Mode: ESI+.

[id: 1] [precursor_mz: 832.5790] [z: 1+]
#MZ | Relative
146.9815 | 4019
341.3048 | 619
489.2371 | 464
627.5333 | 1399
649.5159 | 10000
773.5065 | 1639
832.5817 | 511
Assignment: A weak lead: PC 38:4, C46H84NO8P, [M+Na]+. Estimated probability 0.50. Retention 20.6 min.
Peaks: 146.9815 = C2H5NaO4P+; 341.3048 = C21H41O3+; 489.2371 = C25H39NaO6P+; 773.5065 = C43H75NaO8P+ (loss of C3H9N); 832.5817 = precursor

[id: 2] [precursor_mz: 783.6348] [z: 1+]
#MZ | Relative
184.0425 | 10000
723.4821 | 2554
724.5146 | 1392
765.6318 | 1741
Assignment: Likely the lipid SM 40:3;O2 (C45H87N2O6P, [M+H]+). This scan alone may not settle the call. Estimated probability 0.86. Retention 20.6 min.

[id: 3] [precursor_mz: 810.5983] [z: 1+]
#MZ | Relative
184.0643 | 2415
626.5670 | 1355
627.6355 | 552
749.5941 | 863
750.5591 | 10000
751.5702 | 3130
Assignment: Best ion formula, uncertain: C46H85NO8P+. This scan alone may not settle the call. Retention 20.8 min.

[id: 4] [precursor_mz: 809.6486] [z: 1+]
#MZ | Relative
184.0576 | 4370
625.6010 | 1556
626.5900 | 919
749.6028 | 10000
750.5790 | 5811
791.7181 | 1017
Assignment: Best ion formula, uncertain: C47H90N2O6P+. This scan alone may not settle the call. Retention 21.0 min.

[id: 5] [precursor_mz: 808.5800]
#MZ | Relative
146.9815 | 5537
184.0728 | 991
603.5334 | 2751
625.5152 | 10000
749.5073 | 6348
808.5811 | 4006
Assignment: Best ion formula, uncertain: C44H84NNaO8P+. Likely class: Glycerophospholipids. Estimated probability 0.64. Retention 21.0 min.
Peaks: 146.9815 = C2H5NaO4P+; 749.5073 = C41H75NaO8P+ (loss of C3H9N); 808.5811 = precursor

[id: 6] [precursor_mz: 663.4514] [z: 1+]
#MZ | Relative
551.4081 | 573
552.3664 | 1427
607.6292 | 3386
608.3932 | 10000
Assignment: Ion formula C42H64O4P+; adduct and structure open. This scan alone may not settle the call. Retention 21.1 min.

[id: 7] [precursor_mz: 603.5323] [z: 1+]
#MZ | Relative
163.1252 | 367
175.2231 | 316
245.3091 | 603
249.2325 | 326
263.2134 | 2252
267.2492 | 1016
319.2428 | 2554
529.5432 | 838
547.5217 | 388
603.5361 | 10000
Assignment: Best ion formula, uncertain: C39H71O4+. This scan alone may not settle the call. Retention 21.1 min.

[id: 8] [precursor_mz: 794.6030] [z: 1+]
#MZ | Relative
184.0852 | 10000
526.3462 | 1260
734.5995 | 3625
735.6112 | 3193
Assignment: Best ion formula, uncertain: C46H85NO7P+. This scan alone may not settle the call. Estimated probability 0.81. Retention 21.5 min.

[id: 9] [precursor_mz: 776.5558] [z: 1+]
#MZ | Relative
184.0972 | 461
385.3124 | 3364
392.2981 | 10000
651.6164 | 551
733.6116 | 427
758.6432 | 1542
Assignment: Best ion formula, uncertain: C45H79NO7P+. Retention 21.5 min.

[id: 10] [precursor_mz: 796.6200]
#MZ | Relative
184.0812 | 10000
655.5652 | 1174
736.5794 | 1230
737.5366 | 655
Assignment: Best ion formula, uncertain: C46H87NO7P+. This scan alone may not settle the call. Retention 21.5 min.

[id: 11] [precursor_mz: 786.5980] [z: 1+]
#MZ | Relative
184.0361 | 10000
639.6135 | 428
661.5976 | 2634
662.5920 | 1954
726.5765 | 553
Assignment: Best ion formula, uncertain: C44H85NO8P+. Likely class: Glycerophospholipids. This scan alone may not settle the call. Estimated probability 0.85. Retention 21.6 min.
Peaks: 184.0361 = C4H11NO5P+; 726.5765 = C42H81NO6P+ (loss of C2H4O2)

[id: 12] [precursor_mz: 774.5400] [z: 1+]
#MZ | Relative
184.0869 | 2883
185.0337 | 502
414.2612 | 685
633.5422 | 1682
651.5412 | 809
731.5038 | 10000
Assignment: Best ion formula, uncertain: C43H78NNaO7P+. This scan alone may not settle the call. Retention 21.8 min.

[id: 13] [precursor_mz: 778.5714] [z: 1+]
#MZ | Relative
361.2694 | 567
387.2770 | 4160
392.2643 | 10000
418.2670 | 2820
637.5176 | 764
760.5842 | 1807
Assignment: Ion formula C45H81NO7P+; adduct and structure open. This scan alone may not settle the call. Retention 21.8 min.

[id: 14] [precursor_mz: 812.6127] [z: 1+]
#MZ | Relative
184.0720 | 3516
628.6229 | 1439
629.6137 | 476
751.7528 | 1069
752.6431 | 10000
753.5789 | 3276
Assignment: Ion formula C46H87NO8P+; adduct and structure open. Retention 21.9 min.

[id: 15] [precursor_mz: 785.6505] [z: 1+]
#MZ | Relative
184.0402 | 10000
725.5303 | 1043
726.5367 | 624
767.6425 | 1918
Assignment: A weak lead: SM 40:2;O2, C45H89N2O6P, [M+H]+. This scan alone may not settle the call. Estimated probability 0.69. Retention 21.9 min.
Peaks: 767.6425 = C45H88N2O5P+ (loss of H2O)

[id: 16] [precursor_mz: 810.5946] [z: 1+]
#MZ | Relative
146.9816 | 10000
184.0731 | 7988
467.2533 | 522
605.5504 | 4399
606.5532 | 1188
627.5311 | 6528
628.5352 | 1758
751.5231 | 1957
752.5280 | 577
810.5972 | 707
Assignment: Ion formula C44H86NNaO8P+; adduct and structure open. This scan alone may not settle the call. Estimated probability 0.92. Retention 21.9 min.
Peaks: 146.9816 = C2H5NaO4P+; 467.2533 = C23H41NaO6P+; 605.5504 = C39H73O4+; 751.5231 = C41H77NaO8P+ (loss of C3H9N); 810.5972 = precursor

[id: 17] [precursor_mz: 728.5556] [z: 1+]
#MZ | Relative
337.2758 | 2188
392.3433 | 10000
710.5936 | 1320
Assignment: Best ion formula, uncertain: C41H79NO7P+. Likely class: Glycerophospholipids. Estimated probability 0.85. Retention 22.0 min.
Peaks: 337.2758 = C24H35N+•

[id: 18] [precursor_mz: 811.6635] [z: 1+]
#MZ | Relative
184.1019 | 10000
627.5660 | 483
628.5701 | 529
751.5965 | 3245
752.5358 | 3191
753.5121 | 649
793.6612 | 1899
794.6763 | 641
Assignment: Best ion formula, uncertain: C47H92N2O6P+. This scan alone may not settle the call. Retention 22.0 min.

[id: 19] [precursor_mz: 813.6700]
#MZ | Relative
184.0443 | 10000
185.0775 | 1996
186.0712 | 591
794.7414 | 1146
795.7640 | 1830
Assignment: Best ion formula, uncertain: C47H92N2O6P+. What was isolated is the M+2 isotope of that ion. Retention 22.2 min.

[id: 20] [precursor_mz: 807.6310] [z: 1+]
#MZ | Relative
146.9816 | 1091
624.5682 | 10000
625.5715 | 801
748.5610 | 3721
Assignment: A weak lead: SM 40:2;O2, C45H89N2O6P, [M+Na]+. Estimated probability 0.51. Retention 22.2 min.
Peaks: 146.9816 = C2H5NaO4P+; 748.5610 = C42H80NNaO6P+ (loss of C3H9N)

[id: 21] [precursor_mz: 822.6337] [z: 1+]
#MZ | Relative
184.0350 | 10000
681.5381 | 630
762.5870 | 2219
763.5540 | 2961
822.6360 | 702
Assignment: Best ion formula, uncertain: C48H89NO7P+. This scan alone may not settle the call. Retention 22.2 min.

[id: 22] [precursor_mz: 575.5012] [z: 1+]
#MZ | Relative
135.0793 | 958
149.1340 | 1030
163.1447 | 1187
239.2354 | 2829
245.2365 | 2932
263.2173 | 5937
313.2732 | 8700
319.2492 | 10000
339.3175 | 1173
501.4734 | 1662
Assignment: Ion formula C37H67O4+; adduct and structure open. This scan alone may not settle the call. Retention 22.3 min.

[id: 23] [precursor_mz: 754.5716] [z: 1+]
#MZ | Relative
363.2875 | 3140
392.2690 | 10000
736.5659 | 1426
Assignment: Best ion formula, uncertain: C43H81NO7P+. Estimated probability 0.74. Retention 22.3 min.
Peaks: 363.2875 = C23H39O3+

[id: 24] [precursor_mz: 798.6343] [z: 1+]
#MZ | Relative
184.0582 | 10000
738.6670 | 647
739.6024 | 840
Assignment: Ion formula C46H89NO7P+; adduct and structure open. This scan alone may not settle the call. Retention 22.3 min.

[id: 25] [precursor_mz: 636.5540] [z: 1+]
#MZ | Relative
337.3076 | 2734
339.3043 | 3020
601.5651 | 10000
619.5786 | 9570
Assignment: Likely inorganic or metal-containing ion. Estimated probability 0.80. Retention 22.4 min.

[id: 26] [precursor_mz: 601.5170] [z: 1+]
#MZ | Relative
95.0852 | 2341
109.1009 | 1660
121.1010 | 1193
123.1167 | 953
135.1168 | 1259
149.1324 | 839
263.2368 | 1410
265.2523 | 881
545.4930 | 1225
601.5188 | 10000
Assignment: Best ion formula, uncertain: C39H69O4+. Estimated probability 0.85. Retention 22.4 min.
Peaks: 95.0852 = C7H11+; 109.1009 = C8H13+; 121.1010 = C9H13+; 123.1167 = C9H15+; 135.1168 = C10H15+; 149.1324 = C11H17+; 263.2368 = C18H31O+; 265.2523 = C18H33O+; 545.4930 = C36H65O3+ (loss of C3H4O); 601.5188 = precursor

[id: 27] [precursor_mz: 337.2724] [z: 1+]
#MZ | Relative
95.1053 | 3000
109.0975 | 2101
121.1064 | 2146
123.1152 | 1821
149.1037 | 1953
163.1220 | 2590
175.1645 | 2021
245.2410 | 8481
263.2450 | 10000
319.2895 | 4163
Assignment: Best ion formula, uncertain: C21H37O3+. Much of the strong signal is not assigned to this ion. Retention 22.4 min.

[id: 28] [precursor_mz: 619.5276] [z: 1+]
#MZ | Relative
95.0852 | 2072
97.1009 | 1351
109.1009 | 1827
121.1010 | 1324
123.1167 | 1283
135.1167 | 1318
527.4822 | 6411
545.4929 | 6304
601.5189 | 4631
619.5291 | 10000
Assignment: Likely formula C39H70O5 ([M+H]+, ion C39H71O5+). Estimated probability 0.85. Retention 22.4 min.
Peaks: 95.0852 = C7H11+; 97.1009 = C7H13+; 109.1009 = C8H13+; 121.1010 = C9H13+; 123.1167 = C9H15+; 135.1167 = C10H15+; 527.4822 = C36H63O2+ (loss of C3H8O3); 545.4929 = C36H65O3+ (loss of C3H6O2); 601.5189 = C39H69O4+ (loss of H2O); 619.5291 = precursor

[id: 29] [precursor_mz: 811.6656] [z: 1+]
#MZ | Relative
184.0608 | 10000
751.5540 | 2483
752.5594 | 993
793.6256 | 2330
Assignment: Best ion formula, uncertain: C47H92N2O6P+. This scan alone may not settle the call. Retention 22.5 min.

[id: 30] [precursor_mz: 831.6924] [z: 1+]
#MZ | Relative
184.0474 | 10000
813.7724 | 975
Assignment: Likely the lipid SM 42:1;O3 (C47H95N2O7P, [M+H]+). This scan alone may not settle the call. Estimated probability 0.73. Retention 22.5 min.
Peaks: 184.0474 = C7H8N2O4+•

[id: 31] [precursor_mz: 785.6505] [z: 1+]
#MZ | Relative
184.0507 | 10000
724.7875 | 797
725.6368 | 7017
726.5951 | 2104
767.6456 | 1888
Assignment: Likely the lipid SM 40:2;O2 (C45H89N2O6P, [M+H]+). Retention 22.5 min.

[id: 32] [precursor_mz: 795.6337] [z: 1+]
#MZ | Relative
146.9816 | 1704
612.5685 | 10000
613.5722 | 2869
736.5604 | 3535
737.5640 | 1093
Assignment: Likely formula C44H89N2O6P ([M+Na]+, ion C44H89N2NaO6P+). Likely class: Sphingolipids. Estimated probability 0.78. Retention 22.6 min.
Peaks: 146.9816 = C2H5NaO4P+; 736.5604 = C41H80NNaO6P+ (loss of C3H9N)

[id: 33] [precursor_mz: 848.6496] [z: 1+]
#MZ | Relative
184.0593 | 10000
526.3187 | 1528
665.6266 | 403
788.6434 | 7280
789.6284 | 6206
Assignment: [M+H]+ of PC O-42:6, C50H90NO7P. This scan alone may not settle the call. Estimated probability 0.92. Retention 22.7 min.
Peaks: 184.0593 = C8H10NO4+; 788.6434 = C49H89O5P+•

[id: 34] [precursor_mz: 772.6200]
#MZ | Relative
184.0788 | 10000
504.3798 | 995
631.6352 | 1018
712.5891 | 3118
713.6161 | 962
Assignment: Best ion formula, uncertain: C44H87NO7P+. This scan alone may not settle the call. Much of the strong signal is not assigned to this ion. Retention 22.7 min.

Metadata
MS platform: LTQ Velos ETD
Preparation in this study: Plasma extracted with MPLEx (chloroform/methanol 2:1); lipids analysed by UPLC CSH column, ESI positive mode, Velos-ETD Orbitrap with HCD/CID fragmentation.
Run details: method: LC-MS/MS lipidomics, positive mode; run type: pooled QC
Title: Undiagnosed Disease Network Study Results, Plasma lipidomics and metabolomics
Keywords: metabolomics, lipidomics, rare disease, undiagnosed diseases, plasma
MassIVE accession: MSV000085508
